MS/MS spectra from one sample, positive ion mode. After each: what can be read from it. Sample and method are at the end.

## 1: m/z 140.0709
* 140.0710|100 "C7H10NO2+ (precursor)"
* 96.0446|49 "C5H6NO+"
* 122.0605|3 "C7H8NO+"
Which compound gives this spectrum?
Composition C7H10NO2+; not identified further. Confidence 1.00. Observed at 377 s. Collision energy 30.

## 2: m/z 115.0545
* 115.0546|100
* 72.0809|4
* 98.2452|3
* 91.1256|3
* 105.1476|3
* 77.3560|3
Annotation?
Tentative composition C9H7+. Possibly formed in the source. Observed at 377 s. Collision energy 30.

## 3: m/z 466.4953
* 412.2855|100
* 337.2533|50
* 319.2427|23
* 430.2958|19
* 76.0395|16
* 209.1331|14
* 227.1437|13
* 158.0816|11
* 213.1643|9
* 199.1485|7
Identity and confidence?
Low-mass fragments fit 158.0816 C7H12NO3+, 76.0395 C2H6NO2+. Formula: undetermined. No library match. The spectrum may be mixed. Observed at 378 s. Collision energy 30.

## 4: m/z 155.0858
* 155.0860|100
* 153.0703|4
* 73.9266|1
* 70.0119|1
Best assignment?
Composition C12H11+; not identified further. Observed at 378 s. Collision energy 30.

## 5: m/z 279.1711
* 86.0966|100 "C5H12N+"
* 120.0811|9 "C8H10N+"
* 166.0868|8 "C9H12NO2+"
* 279.1710|7 "C15H23N2O3+ (precursor)"
Best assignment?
Tentatively H-Leu-Phe-OH, CC(C)CC(N)C(=O)NC(Cc1ccccc1)C(=O)O or a related isomer (C15H22N2O3, [M+H]+). Class: Carboxylic acids and derivatives. Confidence 0.52. Observed at 380 s. Collision energy 30.
Possible structures for C15H22N2O3 [M+H]+ (probability): H-Leu-Phe-OH, CC(C)CC(N)C(=O)NC(Cc1ccccc1)C(=O)O, p=0.52; H-Ile-Phe, CCC(C)C(N)C(=O)NC(Cc1ccccc1)C(=O)O, p=0.06; not listed, p=0.42

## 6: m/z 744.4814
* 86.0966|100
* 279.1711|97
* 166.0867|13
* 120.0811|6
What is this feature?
Candidate ion formulas, none certain: C41H66N3O9+ (100% of fragment height). If C41H66N3O9+: main product ions: 279.1711 C15H23N2O3+, 166.0867 C9H12NO2+, 120.0811 C8H10N+, 86.0966 C5H12N+. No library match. Observed at 380 s. Collision energy 30.

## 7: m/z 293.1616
* 293.1615|100 "C14H21N4O3+ (precursor)"
* 147.0445|97 "C9H7O2+"
* 275.1511|26 "C14H19N4O2+"
* 129.1137|10 "C5H13N4+"
* 216.1027|9 "C13H14NO2+"
* 70.0653|9 "C4H8N+"
* 112.0872|8 "C5H10N3+"
* 259.1092|6
* 113.0712|5 "C5H9N2O+"
* 276.1350|5 "C14H18N3O3+"
What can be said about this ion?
Tentatively N=C(N)NCC(O)CCNC(=O)C=Cc1ccc(O)cc1 or a related isomer (C14H20N4O3, [M+H]+). Confidence 0.51. Observed at 381 s. Collision energy 30.
Possible structures for C14H20N4O3 [M+H]+ (probability): N=C(N)NCC(O)CCNC(=O)C=Cc1ccc(O)cc1, p=0.34; NC(N)=NCCC(O)CNC(=O)C=Cc1ccc(O)cc1, p=0.16; not listed, p=0.50

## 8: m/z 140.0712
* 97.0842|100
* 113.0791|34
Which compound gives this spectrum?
Composition C7H10NO2+; not identified further. A better scan would help confirm this. The spectrum may be mixed. Observed at 381 s. Collision energy 30.

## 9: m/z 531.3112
* 460.2527|100 "C26H38NO4S+"
* 335.2383|47 "C24H31O+"
* 126.0220|21 "C2H8NO3S+"
* 478.2621|19 "C26H40NO5S+"
* 317.2284|17
* 496.2715|12
* 157.1019|10 "C12H13+"
* 208.0644|10 "C7H14NO4S+"
* 227.1442|5 "C16H19O+"
Which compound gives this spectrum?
Tentatively CC(CCC(=O)NCCS(=O)(=O)O)C1CCC2C3C(O)CC4CC(=O)CCC4(C)C3CC(O)C12C or a related isomer (C26H43NO7S, [M+NH4]+). Confidence 0.64. Observed at 382 s. Collision energy 30.

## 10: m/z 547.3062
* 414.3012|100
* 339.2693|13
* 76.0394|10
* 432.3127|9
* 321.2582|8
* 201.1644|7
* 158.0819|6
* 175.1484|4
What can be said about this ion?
Composition C26H47N2O8S+; not identified further. Observed at 382 s. Collision energy 30.

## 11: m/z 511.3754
* 412.2854|100 "C26H38NO3+"
* 430.2961|50 "C26H40NO4+"
* 337.2533|38
* 319.2427|18
* 448.3065|14 "C26H42NO5+"
* 466.3178|10 "C26H44NO6+"
* 76.0395|8 "C2H6NO2+"
* 209.1330|8 "C16H17+"
* 158.0814|7 "C7H12NO3+"
* 227.1435|7 "C16H19O+"
What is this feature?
C28H51N2O6+; most likely C28H47NO6 as [M+NH4]+. No structure assigned. Confidence 0.84. Observed at 382 s. Collision energy 30.
Possible structures for C28H47NO6 [M+NH4]+ (probability): CCOC(=O)CNC(=O)CCC(C)C1CCC2C3C(O)CC4CC(O)CCC4(C)C3CC(O)C12C, p=0.30; not listed, p=0.70

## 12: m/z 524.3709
* 59.0607|100 "C2H7N2+"
Best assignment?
Tentative composition C28H50N3O6+. Another ion of the same compound would help confirm this. Confidence 0.71. Observed at 383 s. Collision energy 30.

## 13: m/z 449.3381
* 413.2890|100
* 414.3013|66 "C26H40NO3+"
* 338.2567|59 "C19H34N2O3+•"
* 431.2991|36
* 76.0395|34 "C2H6NO2+"
* 320.2466|30 "C19H32N2O2+•"
* 158.0817|18 "C7H12NO3+"
* 339.2689|14 "C24H35O+"
* 210.1362|13 "C11H18N2O2+•"
* 228.1470|11
Best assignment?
Composition C26H45N2O4+; not identified further. Another ion of the same compound would help confirm this. Confidence 0.95. The spectrum may be mixed. Observed at 384 s. Collision energy 30.

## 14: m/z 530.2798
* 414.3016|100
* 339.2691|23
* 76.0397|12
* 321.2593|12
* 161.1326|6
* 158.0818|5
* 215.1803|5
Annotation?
Composition C26H44NO8S+; not identified further. Observed at 384 s. Collision energy 30.

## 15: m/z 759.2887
* 583.2563|100 "C33H35N4O6+"
* 297.1240|67 "C17H17N2O3+"
* 299.1396|6 "C17H19N2O3+"
* 759.2870|5 "C39H43N4O12+ (precursor)"
Which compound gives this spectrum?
Tentative composition C39H43N4O12+. A better scan would help confirm this. Confidence 0.77. Observed at 385 s. Collision energy 30.

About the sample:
Sample origin: Homo sapiens
Mass spectrometer: Thermo Q Exactive Plus Orbitrap
This injection: material: jejunum lumen supernatant; time: time point 13; method: HILIC, positive mode; factor: Time point 13
Project: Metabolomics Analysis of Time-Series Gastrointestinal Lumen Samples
